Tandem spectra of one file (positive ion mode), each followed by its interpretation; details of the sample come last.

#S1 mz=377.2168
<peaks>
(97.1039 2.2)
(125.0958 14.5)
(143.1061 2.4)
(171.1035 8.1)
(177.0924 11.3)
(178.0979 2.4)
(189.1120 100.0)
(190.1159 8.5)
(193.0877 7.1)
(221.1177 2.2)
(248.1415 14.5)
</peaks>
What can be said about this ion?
Likely Azelaic acid, O=C(O)CCCCCCCC(=O)O (C9H16O4, [2M+H]+). Class: Fatty Acyls. Another ion of the same compound would help confirm this. It comes off at 3.2 min.
Peak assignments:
m/z 125.0958 C8H13O+
m/z 189.1120 C9H17O4+
m/z 248.1415 C15H20O3+•

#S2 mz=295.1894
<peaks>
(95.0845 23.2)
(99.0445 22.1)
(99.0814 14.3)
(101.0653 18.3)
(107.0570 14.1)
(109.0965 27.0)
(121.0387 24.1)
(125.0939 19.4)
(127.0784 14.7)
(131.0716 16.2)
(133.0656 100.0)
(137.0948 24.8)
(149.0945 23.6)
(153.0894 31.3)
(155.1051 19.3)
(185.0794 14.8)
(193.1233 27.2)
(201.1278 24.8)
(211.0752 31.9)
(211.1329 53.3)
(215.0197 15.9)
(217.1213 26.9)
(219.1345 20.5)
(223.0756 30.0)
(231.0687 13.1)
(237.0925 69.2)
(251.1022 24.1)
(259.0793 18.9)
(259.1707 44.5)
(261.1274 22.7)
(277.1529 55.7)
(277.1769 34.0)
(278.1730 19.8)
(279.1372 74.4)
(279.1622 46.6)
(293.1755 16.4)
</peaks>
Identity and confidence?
Best ion formula, uncertain: C17H27O4+. Much of the strong signal is not assigned to this ion. It comes off at 3.3 min.

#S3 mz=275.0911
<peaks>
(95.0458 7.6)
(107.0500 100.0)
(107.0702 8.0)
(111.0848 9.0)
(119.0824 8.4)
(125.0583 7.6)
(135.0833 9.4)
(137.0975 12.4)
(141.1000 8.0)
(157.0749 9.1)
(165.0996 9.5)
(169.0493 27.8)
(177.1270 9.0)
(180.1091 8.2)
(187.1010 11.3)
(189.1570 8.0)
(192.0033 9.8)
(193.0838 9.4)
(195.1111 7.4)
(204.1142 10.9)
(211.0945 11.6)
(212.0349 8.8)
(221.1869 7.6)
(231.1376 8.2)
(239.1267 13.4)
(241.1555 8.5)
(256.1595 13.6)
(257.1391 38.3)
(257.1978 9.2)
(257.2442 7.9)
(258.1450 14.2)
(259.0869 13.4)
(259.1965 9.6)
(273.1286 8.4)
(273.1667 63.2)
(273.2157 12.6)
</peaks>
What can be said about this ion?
[M+H]+ of C15H14O5; best candidate, uncertain: phloretin, O=C(CCc1ccc(O)cc1)c1c(O)cc(O)cc1O. It comes off at 3.3 min.

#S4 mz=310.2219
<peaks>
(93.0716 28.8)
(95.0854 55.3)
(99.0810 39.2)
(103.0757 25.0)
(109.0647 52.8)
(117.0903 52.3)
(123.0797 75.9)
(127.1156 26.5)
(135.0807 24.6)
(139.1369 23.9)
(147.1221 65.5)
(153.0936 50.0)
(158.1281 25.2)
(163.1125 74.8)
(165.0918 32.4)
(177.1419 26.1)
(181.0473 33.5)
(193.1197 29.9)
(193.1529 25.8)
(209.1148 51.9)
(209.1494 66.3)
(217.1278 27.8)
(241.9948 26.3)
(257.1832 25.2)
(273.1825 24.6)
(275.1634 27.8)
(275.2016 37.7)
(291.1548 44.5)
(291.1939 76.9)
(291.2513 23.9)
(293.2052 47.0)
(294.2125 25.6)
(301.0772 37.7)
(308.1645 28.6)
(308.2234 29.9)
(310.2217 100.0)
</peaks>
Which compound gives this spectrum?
Composition C14H32NO6+; not identified further. This scan alone may not settle the call. It comes off at 3.4 min.

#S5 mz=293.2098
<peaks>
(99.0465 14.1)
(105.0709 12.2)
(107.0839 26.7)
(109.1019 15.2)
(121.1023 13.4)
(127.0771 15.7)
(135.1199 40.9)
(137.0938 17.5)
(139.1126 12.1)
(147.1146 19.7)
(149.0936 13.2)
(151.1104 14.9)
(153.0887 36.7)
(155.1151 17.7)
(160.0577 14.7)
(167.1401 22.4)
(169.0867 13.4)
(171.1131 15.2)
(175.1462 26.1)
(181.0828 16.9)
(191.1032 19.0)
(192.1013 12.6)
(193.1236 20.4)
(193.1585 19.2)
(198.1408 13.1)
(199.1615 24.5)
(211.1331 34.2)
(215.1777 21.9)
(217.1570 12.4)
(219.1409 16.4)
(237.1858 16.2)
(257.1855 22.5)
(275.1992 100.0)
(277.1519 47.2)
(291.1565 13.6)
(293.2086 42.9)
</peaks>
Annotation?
Composition C18H29O3+; not identified further. This scan alone may not settle the call. It comes off at 3.5 min.

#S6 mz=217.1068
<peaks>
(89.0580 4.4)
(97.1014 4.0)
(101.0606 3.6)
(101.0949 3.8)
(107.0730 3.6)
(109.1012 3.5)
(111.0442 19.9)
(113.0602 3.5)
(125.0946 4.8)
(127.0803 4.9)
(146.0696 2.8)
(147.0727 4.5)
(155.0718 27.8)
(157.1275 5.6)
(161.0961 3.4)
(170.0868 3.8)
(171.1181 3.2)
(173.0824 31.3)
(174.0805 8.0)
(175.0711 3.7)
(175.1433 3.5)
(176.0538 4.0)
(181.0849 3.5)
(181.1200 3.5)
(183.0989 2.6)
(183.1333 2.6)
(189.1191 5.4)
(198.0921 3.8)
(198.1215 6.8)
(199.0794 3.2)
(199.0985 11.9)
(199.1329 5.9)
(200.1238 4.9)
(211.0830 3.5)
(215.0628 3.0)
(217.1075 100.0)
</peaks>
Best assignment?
Best ion formula, uncertain: C10H17O5+. Another ion of the same compound would help confirm this. It comes off at 3.6 min.

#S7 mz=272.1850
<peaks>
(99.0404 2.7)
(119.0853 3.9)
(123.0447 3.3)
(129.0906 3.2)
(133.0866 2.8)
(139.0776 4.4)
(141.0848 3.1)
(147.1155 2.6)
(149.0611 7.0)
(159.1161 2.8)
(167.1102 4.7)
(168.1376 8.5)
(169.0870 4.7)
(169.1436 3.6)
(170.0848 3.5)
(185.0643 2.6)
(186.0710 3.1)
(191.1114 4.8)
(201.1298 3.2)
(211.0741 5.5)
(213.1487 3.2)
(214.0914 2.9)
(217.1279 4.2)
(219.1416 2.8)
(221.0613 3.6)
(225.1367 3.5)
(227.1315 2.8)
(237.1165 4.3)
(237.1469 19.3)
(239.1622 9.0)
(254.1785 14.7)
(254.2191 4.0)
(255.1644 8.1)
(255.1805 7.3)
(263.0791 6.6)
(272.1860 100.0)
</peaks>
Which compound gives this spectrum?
Best ion formula, uncertain: C14H26NO4+. It comes off at 3.6 min.

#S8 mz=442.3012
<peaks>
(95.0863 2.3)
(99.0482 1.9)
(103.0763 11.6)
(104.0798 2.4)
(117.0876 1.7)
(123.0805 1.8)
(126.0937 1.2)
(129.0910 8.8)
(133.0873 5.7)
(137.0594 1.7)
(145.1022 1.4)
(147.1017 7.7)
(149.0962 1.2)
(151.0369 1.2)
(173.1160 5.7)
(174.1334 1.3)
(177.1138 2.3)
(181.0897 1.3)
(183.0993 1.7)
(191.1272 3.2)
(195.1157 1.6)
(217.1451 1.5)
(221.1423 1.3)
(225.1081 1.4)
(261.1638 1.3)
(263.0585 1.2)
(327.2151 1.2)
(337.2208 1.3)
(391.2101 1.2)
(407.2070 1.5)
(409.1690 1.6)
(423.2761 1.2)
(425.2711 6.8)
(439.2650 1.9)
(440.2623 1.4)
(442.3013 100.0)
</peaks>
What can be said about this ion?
Composition C20H44NO9+; not identified further. This scan alone may not settle the call. It comes off at 3.7 min.

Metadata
Study organism: Homo sapiens
Instrument: maXis
Preparation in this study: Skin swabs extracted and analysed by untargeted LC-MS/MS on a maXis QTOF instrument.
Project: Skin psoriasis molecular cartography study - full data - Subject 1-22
Tags: Skin, Psoriasis
Repository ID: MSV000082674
